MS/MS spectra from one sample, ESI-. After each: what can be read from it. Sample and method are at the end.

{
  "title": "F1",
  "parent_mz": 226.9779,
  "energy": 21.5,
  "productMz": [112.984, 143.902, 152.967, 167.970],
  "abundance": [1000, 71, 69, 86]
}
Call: Reads as inorganic or metal-containing ion. It comes off at 2.4 min.

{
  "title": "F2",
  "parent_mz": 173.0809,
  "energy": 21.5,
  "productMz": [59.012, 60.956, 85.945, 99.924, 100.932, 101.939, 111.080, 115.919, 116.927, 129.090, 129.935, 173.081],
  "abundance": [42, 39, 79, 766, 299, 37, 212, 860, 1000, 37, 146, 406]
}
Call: Reads as inorganic or metal-containing ion. It comes off at 2.4 min.

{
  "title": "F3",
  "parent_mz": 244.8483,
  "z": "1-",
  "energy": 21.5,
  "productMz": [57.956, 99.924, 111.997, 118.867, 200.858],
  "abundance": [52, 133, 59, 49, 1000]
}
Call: Reads as inorganic or metal-containing ion. It comes off at 2.5 min.

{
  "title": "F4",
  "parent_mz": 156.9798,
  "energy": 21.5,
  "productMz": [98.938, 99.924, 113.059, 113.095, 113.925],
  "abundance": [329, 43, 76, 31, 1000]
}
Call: Reads as inorganic or metal-containing ion. It comes off at 2.5 min.

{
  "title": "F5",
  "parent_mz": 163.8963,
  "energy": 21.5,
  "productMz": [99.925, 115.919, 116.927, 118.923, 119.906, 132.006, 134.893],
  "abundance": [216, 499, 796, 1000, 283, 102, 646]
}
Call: Reads as inorganic or metal-containing ion. It comes off at 2.5 min.

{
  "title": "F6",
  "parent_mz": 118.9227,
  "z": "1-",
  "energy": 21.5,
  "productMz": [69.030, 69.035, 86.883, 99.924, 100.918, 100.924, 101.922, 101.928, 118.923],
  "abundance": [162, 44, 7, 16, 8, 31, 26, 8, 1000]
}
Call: Reads as inorganic or metal-containing ion. A better scan would help confirm this. It comes off at 2.5 min.

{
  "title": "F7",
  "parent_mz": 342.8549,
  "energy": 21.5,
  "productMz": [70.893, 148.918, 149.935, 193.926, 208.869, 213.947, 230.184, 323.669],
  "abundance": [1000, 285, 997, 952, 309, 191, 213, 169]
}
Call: Reads as inorganic or metal-containing ion. A better scan would help confirm this. It comes off at 2.5 min.

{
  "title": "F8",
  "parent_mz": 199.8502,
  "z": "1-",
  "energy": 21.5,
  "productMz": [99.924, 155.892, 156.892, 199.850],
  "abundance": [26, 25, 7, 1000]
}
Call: Reads as inorganic or metal-containing ion. It comes off at 2.5 min.

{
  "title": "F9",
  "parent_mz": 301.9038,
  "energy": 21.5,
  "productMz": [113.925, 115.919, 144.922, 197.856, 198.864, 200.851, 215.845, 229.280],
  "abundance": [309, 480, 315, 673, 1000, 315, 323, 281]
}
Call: Reads as inorganic or metal-containing ion. It comes off at 2.5 min.

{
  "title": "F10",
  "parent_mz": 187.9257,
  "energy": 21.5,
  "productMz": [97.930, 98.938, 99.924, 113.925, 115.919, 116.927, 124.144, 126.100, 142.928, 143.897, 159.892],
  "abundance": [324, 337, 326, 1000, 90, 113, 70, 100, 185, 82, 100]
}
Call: Reads as inorganic or metal-containing ion. It comes off at 2.5 min.

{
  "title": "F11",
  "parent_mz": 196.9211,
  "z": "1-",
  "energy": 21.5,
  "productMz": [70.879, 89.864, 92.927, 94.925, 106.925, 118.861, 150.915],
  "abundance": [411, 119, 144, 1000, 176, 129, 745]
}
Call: Reads as inorganic or metal-containing ion. It comes off at 2.5 min.

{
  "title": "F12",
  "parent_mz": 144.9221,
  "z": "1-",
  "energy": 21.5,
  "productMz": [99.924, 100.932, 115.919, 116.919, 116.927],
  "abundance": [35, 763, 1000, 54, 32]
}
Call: Reads as inorganic or metal-containing ion. It comes off at 2.5 min.

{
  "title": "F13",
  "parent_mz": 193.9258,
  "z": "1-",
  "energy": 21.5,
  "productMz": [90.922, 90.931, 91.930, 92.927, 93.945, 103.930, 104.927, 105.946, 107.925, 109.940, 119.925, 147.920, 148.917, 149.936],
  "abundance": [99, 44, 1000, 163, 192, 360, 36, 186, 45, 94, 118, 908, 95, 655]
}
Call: Reads as inorganic or metal-containing ion. It comes off at 2.5 min.

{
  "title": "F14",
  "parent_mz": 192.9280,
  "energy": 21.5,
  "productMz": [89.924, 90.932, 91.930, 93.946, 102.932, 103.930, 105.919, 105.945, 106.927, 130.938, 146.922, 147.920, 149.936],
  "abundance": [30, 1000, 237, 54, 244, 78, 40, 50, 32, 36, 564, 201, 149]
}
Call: Reads as inorganic or metal-containing ion. It comes off at 2.5 min.

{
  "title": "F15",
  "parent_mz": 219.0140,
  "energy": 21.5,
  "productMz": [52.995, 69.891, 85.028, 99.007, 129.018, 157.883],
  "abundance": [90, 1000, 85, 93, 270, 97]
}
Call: Best ion formula, uncertain: C7H7O8-. A better scan would help confirm this. Some main peaks are unassigned, so the spectrum may be mixed. It comes off at 2.5 min.

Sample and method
Source: Solanum lycopersicum
Instrument: Thermo Q Exactive Plus Orbitrap
Run details: material: roots; strain: Moneymaker; method: C30 reversed phase, negative mode; extract: isopropanol/chloroform/methanol lipid extraction; treatment: hypoxia (48 h waterlogging); chromatography: Reversed phase; Thermo Accucore C30 (150 x 2.1mm,2.6um)
Project: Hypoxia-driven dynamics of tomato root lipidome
